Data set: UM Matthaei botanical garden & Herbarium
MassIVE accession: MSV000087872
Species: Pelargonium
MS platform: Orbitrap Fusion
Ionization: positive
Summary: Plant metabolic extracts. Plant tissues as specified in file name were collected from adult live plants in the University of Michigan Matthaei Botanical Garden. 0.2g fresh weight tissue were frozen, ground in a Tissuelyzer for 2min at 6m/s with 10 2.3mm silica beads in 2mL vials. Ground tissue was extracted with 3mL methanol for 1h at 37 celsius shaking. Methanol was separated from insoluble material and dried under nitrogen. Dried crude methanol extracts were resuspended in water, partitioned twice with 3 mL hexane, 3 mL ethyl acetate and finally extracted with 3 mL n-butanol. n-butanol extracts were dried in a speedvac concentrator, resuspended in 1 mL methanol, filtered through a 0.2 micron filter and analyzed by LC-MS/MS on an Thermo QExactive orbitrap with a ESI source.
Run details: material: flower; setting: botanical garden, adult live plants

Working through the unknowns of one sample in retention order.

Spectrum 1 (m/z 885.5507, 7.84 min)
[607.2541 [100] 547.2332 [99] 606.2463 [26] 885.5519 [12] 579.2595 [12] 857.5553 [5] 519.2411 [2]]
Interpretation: Tentatively Pheophytin-b, C=Cc1c(C)c2cc3nc(c4c5[nH]c(cc6nc(cc1[nH]2)C(C=O)=C6CC)c(C)c5C(=O)C4C(=O)OC)C(CCC(=O)OCC=C(C)CCCC(C)CCCC(C)CCCC(C)C)C3C or a related isomer (C55H72N4O6, [M+H]+). Class: Tetrapyrroles and derivatives.
Ranked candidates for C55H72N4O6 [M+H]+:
- Pheophytin-b, C=Cc1c(C)c2cc3nc(c4c5[nH]c(cc6nc(cc1[nH]2)C(C=O)=C6CC)c(C)c5C(=O)C4C(=O)OC)C(CCC(=O)OCC=C(C)CCCC(C)CCCC(C)CCCC(C)C)C3C 0.67
- something else 0.33
Assigned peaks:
- 885.5519: C55H73N4O6+ (precursor)
- 857.5553: C54H73N4O5+ loss of CO
- 607.2541: C35H35N4O6+
- 606.2463: C35H34N4O6+•
- 579.2595: C34H35N4O5+
- 547.2332: C33H31N4O4+

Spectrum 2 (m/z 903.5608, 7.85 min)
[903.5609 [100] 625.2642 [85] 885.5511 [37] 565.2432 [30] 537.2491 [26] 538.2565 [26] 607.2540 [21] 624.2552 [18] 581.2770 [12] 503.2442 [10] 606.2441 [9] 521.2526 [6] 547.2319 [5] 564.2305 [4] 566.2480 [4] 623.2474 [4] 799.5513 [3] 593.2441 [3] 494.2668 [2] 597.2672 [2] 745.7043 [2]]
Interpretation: Tentatively C=Cc1c(C)c2cc3nc(c4c5nc(cc6[nH]c(cc1[nH]2)c(C)c6CC)C(C)=C5C(=O)OC4(O)C(=O)OC)C(CCC(=O)OCC=C(C)CCCC(C)CCCC(C)CCCC(C)C)C3C or a related isomer (C55H74N4O7, [M+H]+). Class: Tetrapyrroles and derivatives.
Ranked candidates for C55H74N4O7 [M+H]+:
- C=Cc1c(C)c2cc3nc(c4c5nc(cc6[nH]c(cc1[nH]2)c(C)c6CC)C(C)=C5C(=O)OC4(O)C(=O)OC)C(CCC(=O)OCC=C(C)CCCC(C)CCCC(C)CCCC(C)C)C3C 0.63
- something else 0.37
Assigned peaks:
- 903.5609: C55H75N4O7+ (precursor)
- 885.5511: C55H73N4O6+ loss of H2O
- 625.2642: C35H37N4O7+
- 607.2540: C35H35N4O6+
- 581.2770: C34H37N4O5+
- 565.2432: C33H33N4O5+
- 538.2565: C29H36N3O7+
- 537.2491: C32H33N4O4+
- 521.2526: C31H37O7+

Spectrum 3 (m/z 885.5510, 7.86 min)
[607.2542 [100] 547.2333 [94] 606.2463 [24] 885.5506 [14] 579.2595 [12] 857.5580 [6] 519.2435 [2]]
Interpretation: Tentatively Pheophytin-b, C=Cc1c(C)c2cc3nc(c4c5[nH]c(cc6nc(cc1[nH]2)C(C=O)=C6CC)c(C)c5C(=O)C4C(=O)OC)C(CCC(=O)OCC=C(C)CCCC(C)CCCC(C)CCCC(C)C)C3C or a related isomer (C55H72N4O6, [M+H]+).
Ranked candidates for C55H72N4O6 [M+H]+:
- Pheophytin-b, C=Cc1c(C)c2cc3nc(c4c5[nH]c(cc6nc(cc1[nH]2)C(C=O)=C6CC)c(C)c5C(=O)C4C(=O)OC)C(CCC(=O)OCC=C(C)CCCC(C)CCCC(C)CCCC(C)C)C3C 0.67
- something else 0.33
Assigned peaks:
- 885.5506: C55H73N4O6+ (precursor)
- 857.5580: C54H73N4O5+ loss of CO
- 607.2542: C35H35N4O6+
- 606.2463: C35H34N4O6+•
- 579.2595: C34H35N4O5+
- 547.2333: C33H31N4O4+

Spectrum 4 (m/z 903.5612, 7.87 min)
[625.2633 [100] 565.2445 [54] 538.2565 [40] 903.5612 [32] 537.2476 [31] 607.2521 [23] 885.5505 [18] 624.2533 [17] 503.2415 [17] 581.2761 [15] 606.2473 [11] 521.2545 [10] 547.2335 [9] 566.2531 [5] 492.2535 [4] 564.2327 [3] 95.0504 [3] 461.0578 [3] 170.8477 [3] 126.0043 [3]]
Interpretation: Ion formula probably C55H75N4O7+. Class: Tetrapyrroles and derivatives.
Assigned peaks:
- 903.5612: C55H75N4O7+ (precursor)
- 885.5505: C55H73N4O6+ loss of H2O
- 581.2761: C34H37N4O5+
- 566.2531: C35H36NO6+
- 565.2445: C33H33N4O5+
- 547.2335: C33H31N4O4+
- 538.2565: C29H36N3O7+
- 537.2476: C29H35N3O7+•

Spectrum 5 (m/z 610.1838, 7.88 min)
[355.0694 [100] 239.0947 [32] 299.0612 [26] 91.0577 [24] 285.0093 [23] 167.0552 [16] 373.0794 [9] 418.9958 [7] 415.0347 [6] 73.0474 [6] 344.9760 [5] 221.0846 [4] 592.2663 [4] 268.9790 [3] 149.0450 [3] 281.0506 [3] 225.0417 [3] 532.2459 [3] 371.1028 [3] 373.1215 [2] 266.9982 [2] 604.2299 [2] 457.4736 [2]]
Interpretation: Likely siloxane background ion.

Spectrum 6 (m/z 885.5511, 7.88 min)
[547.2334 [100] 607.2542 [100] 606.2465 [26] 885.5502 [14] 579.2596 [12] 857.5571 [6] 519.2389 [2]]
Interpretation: Tentatively Pheophytin-b, C=Cc1c(C)c2cc3nc(c4c5[nH]c(cc6nc(cc1[nH]2)C(C=O)=C6CC)c(C)c5C(=O)C4C(=O)OC)C(CCC(=O)OCC=C(C)CCCC(C)CCCC(C)CCCC(C)C)C3C or a related isomer (C55H72N4O6, [M+H]+). Class: Tetrapyrroles and derivatives.
Ranked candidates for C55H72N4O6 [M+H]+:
- Pheophytin-b, C=Cc1c(C)c2cc3nc(c4c5[nH]c(cc6nc(cc1[nH]2)C(C=O)=C6CC)c(C)c5C(=O)C4C(=O)OC)C(CCC(=O)OCC=C(C)CCCC(C)CCCC(C)CCCC(C)C)C3C 0.67
- something else 0.33
Assigned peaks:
- 885.5502: C55H73N4O6+ (precursor)
- 857.5571: C54H73N4O5+ loss of CO
- 607.2542: C35H35N4O6+
- 606.2465: C35H34N4O6+•
- 579.2596: C34H35N4O5+
- 547.2334: C33H31N4O4+

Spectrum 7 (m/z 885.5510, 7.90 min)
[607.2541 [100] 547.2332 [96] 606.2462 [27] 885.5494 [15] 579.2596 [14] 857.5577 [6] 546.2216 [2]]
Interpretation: Tentatively Pheophytin-b, C=Cc1c(C)c2cc3nc(c4c5[nH]c(cc6nc(cc1[nH]2)C(C=O)=C6CC)c(C)c5C(=O)C4C(=O)OC)C(CCC(=O)OCC=C(C)CCCC(C)CCCC(C)CCCC(C)C)C3C or a related isomer (C55H72N4O6, [M+H]+). Class: Tetrapyrroles and derivatives.
Ranked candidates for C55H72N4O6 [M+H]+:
- Pheophytin-b, C=Cc1c(C)c2cc3nc(c4c5[nH]c(cc6nc(cc1[nH]2)C(C=O)=C6CC)c(C)c5C(=O)C4C(=O)OC)C(CCC(=O)OCC=C(C)CCCC(C)CCCC(C)CCCC(C)C)C3C 0.67
- something else 0.33
Assigned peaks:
- 885.5494: C55H73N4O6+ (precursor)
- 857.5577: C54H73N4O5+ loss of CO
- 607.2541: C35H35N4O6+
- 606.2462: C35H34N4O6+•
- 579.2596: C34H35N4O5+
- 547.2332: C33H31N4O4+

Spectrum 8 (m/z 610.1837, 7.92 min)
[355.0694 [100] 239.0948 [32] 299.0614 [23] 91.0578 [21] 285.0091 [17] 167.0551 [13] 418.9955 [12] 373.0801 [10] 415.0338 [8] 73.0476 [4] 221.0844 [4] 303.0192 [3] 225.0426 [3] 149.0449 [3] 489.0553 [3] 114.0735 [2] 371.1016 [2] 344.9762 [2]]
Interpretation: Likely siloxane background ion.

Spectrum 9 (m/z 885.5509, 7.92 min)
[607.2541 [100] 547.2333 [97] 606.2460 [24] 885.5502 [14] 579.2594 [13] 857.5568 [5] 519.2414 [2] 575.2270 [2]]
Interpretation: Tentatively Pheophytin-b, C=Cc1c(C)c2cc3nc(c4c5[nH]c(cc6nc(cc1[nH]2)C(C=O)=C6CC)c(C)c5C(=O)C4C(=O)OC)C(CCC(=O)OCC=C(C)CCCC(C)CCCC(C)CCCC(C)C)C3C or a related isomer (C55H72N4O6, [M+H]+).
Ranked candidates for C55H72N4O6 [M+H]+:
- Pheophytin-b, C=Cc1c(C)c2cc3nc(c4c5[nH]c(cc6nc(cc1[nH]2)C(C=O)=C6CC)c(C)c5C(=O)C4C(=O)OC)C(CCC(=O)OCC=C(C)CCCC(C)CCCC(C)CCCC(C)C)C3C 0.67
- something else 0.33
Assigned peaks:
- 885.5502: C55H73N4O6+ (precursor)
- 857.5568: C54H73N4O5+ loss of CO
- 607.2541: C35H35N4O6+
- 606.2460: C35H34N4O6+•
- 579.2594: C34H35N4O5+
- 547.2333: C33H31N4O4+

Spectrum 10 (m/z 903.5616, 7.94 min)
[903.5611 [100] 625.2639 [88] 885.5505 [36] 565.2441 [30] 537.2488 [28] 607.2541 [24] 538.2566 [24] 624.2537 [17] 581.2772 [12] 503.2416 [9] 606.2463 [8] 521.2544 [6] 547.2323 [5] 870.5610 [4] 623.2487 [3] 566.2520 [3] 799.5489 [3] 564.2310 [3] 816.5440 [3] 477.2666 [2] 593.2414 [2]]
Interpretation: Tentatively C=Cc1c(C)c2cc3nc(c4c5nc(cc6[nH]c(cc1[nH]2)c(C)c6CC)C(C)=C5C(=O)OC4(O)C(=O)OC)C(CCC(=O)OCC=C(C)CCCC(C)CCCC(C)CCCC(C)C)C3C or a related isomer (C55H74N4O7, [M+H]+).
Ranked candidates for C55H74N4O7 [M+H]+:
- C=Cc1c(C)c2cc3nc(c4c5nc(cc6[nH]c(cc1[nH]2)c(C)c6CC)C(C)=C5C(=O)OC4(O)C(=O)OC)C(CCC(=O)OCC=C(C)CCCC(C)CCCC(C)CCCC(C)C)C3C 0.62
- something else 0.38
Assigned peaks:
- 903.5611: C55H75N4O7+ (precursor)
- 885.5505: C55H73N4O6+ loss of H2O
- 625.2639: C35H37N4O7+
- 607.2541: C35H35N4O6+
- 581.2772: C34H37N4O5+
- 565.2441: C33H33N4O5+
- 538.2566: C29H36N3O7+
- 537.2488: C32H33N4O4+

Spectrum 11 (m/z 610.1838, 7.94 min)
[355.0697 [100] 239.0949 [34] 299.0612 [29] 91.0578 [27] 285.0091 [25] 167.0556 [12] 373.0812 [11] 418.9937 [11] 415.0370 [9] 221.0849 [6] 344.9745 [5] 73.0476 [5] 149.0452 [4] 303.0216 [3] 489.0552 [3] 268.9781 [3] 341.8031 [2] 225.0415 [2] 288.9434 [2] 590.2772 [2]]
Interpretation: Likely siloxane background ion.

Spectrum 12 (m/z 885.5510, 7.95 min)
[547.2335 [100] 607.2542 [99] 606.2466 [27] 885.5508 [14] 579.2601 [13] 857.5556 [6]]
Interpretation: Tentatively Pheophytin-b, C=Cc1c(C)c2cc3nc(c4c5[nH]c(cc6nc(cc1[nH]2)C(C=O)=C6CC)c(C)c5C(=O)C4C(=O)OC)C(CCC(=O)OCC=C(C)CCCC(C)CCCC(C)CCCC(C)C)C3C or a related isomer (C55H72N4O6, [M+H]+). Class: Tetrapyrroles and derivatives.
Ranked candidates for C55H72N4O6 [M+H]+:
- Pheophytin-b, C=Cc1c(C)c2cc3nc(c4c5[nH]c(cc6nc(cc1[nH]2)C(C=O)=C6CC)c(C)c5C(=O)C4C(=O)OC)C(CCC(=O)OCC=C(C)CCCC(C)CCCC(C)CCCC(C)C)C3C 0.67
- something else 0.33
Assigned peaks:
- 885.5508: C55H73N4O6+ (precursor)
- 857.5556: C54H73N4O5+ loss of CO
- 607.2542: C35H35N4O6+
- 606.2466: C35H34N4O6+•
- 579.2601: C34H35N4O5+
- 547.2335: C33H31N4O4+

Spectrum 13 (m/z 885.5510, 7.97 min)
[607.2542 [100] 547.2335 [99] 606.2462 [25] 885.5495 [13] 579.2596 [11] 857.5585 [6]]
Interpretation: Tentatively Pheophytin-b, C=Cc1c(C)c2cc3nc(c4c5[nH]c(cc6nc(cc1[nH]2)C(C=O)=C6CC)c(C)c5C(=O)C4C(=O)OC)C(CCC(=O)OCC=C(C)CCCC(C)CCCC(C)CCCC(C)C)C3C or a related isomer (C55H72N4O6, [M+H]+). Class: Tetrapyrroles and derivatives.
Ranked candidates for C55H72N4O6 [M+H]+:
- Pheophytin-b, C=Cc1c(C)c2cc3nc(c4c5[nH]c(cc6nc(cc1[nH]2)C(C=O)=C6CC)c(C)c5C(=O)C4C(=O)OC)C(CCC(=O)OCC=C(C)CCCC(C)CCCC(C)CCCC(C)C)C3C 0.67
- something else 0.33
Assigned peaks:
- 885.5495: C55H73N4O6+ (precursor)
- 857.5585: C54H73N4O5+ loss of CO
- 607.2542: C35H35N4O6+
- 606.2462: C35H34N4O6+•
- 579.2596: C34H35N4O5+
- 547.2335: C33H31N4O4+

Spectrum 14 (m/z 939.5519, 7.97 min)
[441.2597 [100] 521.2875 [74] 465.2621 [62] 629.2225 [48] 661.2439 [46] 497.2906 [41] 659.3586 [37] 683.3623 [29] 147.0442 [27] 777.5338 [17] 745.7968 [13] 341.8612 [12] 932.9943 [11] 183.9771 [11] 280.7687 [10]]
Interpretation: Ion formula probably C49H80NO16+. The selected precursor is its M+1 isotope peak.

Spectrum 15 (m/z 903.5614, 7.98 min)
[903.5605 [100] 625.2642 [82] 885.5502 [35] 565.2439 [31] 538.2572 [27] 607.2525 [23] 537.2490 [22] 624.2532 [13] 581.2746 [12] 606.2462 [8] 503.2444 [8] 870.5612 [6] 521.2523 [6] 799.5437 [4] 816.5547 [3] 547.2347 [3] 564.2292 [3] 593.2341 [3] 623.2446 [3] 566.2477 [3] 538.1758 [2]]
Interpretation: Tentatively C=Cc1c(C)c2cc3nc(c4c5nc(cc6[nH]c(cc1[nH]2)c(C)c6CC)C(C)=C5C(=O)OC4(O)C(=O)OC)C(CCC(=O)OCC=C(C)CCCC(C)CCCC(C)CCCC(C)C)C3C or a related isomer (C55H74N4O7, [M+H]+). Class: Tetrapyrroles and derivatives.
Ranked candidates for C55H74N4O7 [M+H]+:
- C=Cc1c(C)c2cc3nc(c4c5nc(cc6[nH]c(cc1[nH]2)c(C)c6CC)C(C)=C5C(=O)OC4(O)C(=O)OC)C(CCC(=O)OCC=C(C)CCCC(C)CCCC(C)CCCC(C)C)C3C 0.62
- something else 0.38
Assigned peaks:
- 903.5605: C55H75N4O7+ (precursor)
- 885.5502: C55H73N4O6+ loss of H2O
- 799.5437: C53H71N2O4+ loss of C2H4N2O3
- 625.2642: C35H37N4O7+
- 581.2746: C34H37N4O5+
- 565.2439: C33H33N4O5+
- 537.2490: C32H33N4O4+
